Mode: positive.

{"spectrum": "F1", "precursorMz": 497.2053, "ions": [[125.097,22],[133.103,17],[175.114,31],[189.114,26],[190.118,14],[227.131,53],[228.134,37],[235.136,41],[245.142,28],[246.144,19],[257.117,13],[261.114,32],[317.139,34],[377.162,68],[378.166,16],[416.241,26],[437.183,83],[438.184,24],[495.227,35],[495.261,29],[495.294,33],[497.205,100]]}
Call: Likely formula C22H34O11 ([M+Na]+, ion C22H34NaO11+). This scan alone may not settle the call. Estimated probability 0.81. Elutes at 4.8 min.
Peak formulas, by exact mass: m/z 125.097 C8H13O+; m/z 133.103 C10H13+; m/z 189.114 C9H17O4+; m/z 235.136 C14H19O3+; m/z 261.114 C15H17O4+; m/z 317.139 C16H22NaO5+ loss of C6H12O6; m/z 497.205 precursor

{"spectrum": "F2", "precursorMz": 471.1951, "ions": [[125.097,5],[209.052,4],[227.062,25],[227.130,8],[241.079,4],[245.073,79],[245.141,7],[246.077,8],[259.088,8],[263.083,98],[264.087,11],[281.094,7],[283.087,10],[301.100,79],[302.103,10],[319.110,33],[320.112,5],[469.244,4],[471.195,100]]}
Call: Formula candidates: C25H31N2O5S+ (97% of fragment height). Elutes at 4.9 min.

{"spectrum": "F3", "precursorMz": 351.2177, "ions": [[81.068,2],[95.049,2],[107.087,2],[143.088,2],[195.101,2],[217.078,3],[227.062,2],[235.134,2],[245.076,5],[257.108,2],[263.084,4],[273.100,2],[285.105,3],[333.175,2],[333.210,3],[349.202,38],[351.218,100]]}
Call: Tentative composition C20H31O5+. Elutes at 4.9 min.

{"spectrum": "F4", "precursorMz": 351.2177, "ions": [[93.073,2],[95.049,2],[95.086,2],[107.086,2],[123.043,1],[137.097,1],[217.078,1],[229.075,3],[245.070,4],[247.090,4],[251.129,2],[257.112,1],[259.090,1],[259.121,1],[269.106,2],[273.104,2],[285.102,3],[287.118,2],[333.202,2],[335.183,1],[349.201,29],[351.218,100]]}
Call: Tentative composition C20H31O5+. This scan alone may not settle the call. Elutes at 4.9 min.

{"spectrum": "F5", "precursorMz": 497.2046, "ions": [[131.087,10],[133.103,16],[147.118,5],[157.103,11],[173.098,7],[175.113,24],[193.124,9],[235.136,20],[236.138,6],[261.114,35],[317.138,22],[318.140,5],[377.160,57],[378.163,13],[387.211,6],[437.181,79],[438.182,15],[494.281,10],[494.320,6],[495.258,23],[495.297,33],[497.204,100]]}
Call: Likely formula C22H34O11 ([M+Na]+, ion C22H34NaO11+). Estimated probability 0.89. Elutes at 4.9 min.
Peak formulas, by exact mass: m/z 131.087 C10H11+; m/z 133.103 C10H13+; m/z 147.118 C11H15+; m/z 173.098 C12H13O+; m/z 175.113 C12H15O+; m/z 193.124 C12H17O2+; m/z 235.136 C14H19O3+; m/z 261.114 C15H17O4+; m/z 317.138 C16H22NaO5+ loss of C6H12O6; m/z 497.204 precursor

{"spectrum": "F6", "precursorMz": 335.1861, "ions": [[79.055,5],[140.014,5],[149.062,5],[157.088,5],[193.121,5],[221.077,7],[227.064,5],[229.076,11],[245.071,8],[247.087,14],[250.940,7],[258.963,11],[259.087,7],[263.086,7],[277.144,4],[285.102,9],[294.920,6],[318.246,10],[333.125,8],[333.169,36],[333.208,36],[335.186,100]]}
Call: Small ions: 79.055 C6H7+. Elutes at 5.0 min.

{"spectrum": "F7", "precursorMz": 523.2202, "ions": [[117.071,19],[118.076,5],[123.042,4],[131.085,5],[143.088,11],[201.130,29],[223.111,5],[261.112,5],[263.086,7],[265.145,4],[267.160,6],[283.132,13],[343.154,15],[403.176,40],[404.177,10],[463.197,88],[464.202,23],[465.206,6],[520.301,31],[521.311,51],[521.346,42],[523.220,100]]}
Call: Likely formula C24H36O11 ([M+Na]+, ion C24H36NaO11+). Elutes at 5.0 min.

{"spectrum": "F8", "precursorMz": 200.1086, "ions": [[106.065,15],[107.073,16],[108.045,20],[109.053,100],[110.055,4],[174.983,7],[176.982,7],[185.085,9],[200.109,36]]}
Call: [M+H]+ of C13H13NO; a weak lead is 3-(4-methylanilino)phenol, Cc1ccc(Nc2cccc(O)c2)cc1 or something close to it. Class: Benzene and substituted derivatives. Estimated probability 0.51. Elutes at 5.1 min.
Peak formulas, by exact mass: m/z 106.065 C7H8N+ loss of C6H6O; m/z 108.045 C6H6NO+ loss of C7H8; m/z 200.109 precursor

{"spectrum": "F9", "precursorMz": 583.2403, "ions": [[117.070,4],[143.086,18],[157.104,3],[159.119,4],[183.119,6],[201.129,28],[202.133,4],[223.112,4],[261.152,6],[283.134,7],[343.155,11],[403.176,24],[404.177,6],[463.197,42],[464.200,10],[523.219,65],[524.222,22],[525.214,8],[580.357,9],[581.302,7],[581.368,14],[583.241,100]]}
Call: Tentative composition C26H40NaO13+. This scan alone may not settle the call. Estimated probability 0.70. Elutes at 5.1 min.
Peak formulas, by exact mass: m/z 117.070 C9H9+; m/z 143.086 C11H11+; m/z 183.119 C14H15+; m/z 201.129 C14H17O+; m/z 261.152 C16H21O3+; m/z 343.155 C18H24NaO5+; m/z 403.176 C20H28NaO7+ loss of C6H12O6; m/z 583.241 precursor

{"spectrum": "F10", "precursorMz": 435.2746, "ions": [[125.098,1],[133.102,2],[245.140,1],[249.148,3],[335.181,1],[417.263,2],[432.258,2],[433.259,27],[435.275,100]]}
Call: Tentative composition C23H40NaO6+. This ion alone may not settle the call. Elutes at 5.1 min.

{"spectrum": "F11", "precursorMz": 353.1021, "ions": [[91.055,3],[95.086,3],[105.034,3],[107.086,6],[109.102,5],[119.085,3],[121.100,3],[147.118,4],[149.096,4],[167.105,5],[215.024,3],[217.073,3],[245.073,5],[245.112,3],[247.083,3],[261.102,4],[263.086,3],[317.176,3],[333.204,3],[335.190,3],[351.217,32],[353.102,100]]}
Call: Tentative composition C18H18NaO6+. This ion alone may not settle the call. Elutes at 5.2 min.

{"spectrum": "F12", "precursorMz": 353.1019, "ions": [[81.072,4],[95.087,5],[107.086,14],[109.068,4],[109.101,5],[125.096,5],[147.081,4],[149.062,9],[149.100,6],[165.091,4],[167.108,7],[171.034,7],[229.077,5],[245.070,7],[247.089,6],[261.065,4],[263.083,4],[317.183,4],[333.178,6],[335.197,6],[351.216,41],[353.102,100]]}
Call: Tentative composition C18H18NaO6+. This ion alone may not settle the call. Elutes at 5.2 min.

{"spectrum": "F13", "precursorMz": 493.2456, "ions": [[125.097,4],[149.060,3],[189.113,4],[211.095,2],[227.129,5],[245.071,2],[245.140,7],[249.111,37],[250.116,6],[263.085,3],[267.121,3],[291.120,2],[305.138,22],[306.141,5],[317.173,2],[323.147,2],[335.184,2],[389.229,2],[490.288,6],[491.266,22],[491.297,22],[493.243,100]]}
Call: Tentative composition C24H38NaO9+. This scan alone may not settle the call. Estimated probability 0.64. Elutes at 5.2 min.
Peak formulas, by exact mass: m/z 125.097 C8H13O+; m/z 149.060 C9H9O2+; m/z 189.113 C9H17O4+; m/z 227.129 C12H19O4+; m/z 245.140 C12H21O5+; m/z 493.243 precursor

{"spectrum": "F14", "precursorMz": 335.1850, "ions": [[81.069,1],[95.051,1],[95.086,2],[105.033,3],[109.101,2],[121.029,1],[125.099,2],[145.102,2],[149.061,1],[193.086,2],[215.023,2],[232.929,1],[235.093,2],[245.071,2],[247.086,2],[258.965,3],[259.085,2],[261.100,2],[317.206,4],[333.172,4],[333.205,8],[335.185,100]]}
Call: Tentative composition C17H28NaO5+. This ion alone may not settle the call. Elutes at 5.2 min.

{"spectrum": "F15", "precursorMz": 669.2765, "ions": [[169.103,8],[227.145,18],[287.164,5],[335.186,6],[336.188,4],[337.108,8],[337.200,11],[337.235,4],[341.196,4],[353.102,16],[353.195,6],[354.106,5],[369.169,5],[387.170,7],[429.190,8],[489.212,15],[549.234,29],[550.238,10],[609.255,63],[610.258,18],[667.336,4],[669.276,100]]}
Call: Tentative composition C30H46NaO15+. Estimated probability 0.69. Elutes at 5.2 min.
Peak formulas, by exact mass: m/z 169.103 C13H13+; m/z 227.145 C16H19O+; m/z 369.169 C20H26NaO5+; m/z 387.170 C18H27O9+; m/z 429.190 C22H30NaO7+; m/z 489.212 C24H34NaO9+ loss of C6H12O6; m/z 669.276 precursor

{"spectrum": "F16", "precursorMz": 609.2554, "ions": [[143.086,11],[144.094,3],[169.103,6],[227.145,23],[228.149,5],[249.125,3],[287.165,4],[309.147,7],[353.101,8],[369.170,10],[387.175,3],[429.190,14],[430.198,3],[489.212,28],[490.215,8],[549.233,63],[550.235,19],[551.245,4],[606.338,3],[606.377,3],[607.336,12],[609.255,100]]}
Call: Likely formula C28H42O13 ([M+Na]+, ion C28H42NaO13+). This scan alone may not settle the call. Estimated probability 0.90. Elutes at 5.3 min.
Peak formulas, by exact mass: m/z 143.086 C11H11+; m/z 169.103 C13H13+; m/z 227.145 C16H19O+; m/z 369.170 C20H26NaO5+; m/z 387.175 C20H28NaO6+; m/z 429.190 C22H30NaO7+ loss of C6H12O6; m/z 609.255 precursor

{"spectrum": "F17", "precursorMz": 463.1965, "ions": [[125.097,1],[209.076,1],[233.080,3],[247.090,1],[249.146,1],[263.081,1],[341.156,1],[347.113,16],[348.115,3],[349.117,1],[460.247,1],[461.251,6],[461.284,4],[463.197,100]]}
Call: Tentative composition C22H32NaO9+. Estimated probability 0.50. Elutes at 5.3 min.
Peak formulas, by exact mass: m/z 125.097 C8H13O+; m/z 347.113 C16H20NaO7+ loss of C6H12O2; m/z 463.197 precursor

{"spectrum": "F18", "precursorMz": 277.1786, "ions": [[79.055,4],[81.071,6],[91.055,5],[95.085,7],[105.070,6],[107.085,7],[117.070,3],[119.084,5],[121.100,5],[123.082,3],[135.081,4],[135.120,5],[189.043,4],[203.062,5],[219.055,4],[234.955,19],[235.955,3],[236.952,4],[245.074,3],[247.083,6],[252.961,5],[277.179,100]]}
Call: Composition C17H25O3+; not identified further. This scan alone may not settle the call. Elutes at 5.3 min.

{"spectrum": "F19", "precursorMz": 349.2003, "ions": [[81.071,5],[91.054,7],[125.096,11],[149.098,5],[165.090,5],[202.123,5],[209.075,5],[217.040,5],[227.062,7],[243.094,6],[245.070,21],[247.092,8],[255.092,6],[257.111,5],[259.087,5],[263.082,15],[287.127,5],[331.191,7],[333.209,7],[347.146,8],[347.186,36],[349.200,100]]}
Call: Mass differences fit H2O to 331.191. Small ions: 81.071 C6H9+. Elutes at 5.3 min.

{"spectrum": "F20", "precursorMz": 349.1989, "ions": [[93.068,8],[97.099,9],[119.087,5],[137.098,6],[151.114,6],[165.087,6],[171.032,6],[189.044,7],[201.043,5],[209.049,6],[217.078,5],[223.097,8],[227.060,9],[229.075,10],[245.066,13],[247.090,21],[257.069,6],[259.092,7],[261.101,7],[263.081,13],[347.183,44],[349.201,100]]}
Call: Small ions: 151.114 C10H15O+. Elutes at 5.4 min.

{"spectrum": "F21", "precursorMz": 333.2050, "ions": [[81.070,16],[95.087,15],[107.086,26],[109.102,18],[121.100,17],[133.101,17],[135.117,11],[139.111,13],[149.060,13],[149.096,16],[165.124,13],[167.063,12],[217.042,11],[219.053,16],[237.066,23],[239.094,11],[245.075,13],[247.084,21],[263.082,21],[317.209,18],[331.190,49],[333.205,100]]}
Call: Tentative composition C20H29O4+. This scan alone may not settle the call. Elutes at 5.4 min.

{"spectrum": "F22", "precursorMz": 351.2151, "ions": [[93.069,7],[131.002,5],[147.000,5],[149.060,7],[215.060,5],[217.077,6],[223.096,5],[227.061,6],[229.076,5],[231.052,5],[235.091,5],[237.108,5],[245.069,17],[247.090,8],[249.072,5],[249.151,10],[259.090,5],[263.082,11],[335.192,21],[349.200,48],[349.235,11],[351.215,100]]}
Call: Composition C20H31O5+; not identified further. This scan alone may not settle the call. Elutes at 5.4 min.

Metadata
Organism: Homo sapiens
Mass spectrometer: impact
Sample metadata: method: C18 RP-UHPLC, positive mode, Bruker Maxis Impact
Data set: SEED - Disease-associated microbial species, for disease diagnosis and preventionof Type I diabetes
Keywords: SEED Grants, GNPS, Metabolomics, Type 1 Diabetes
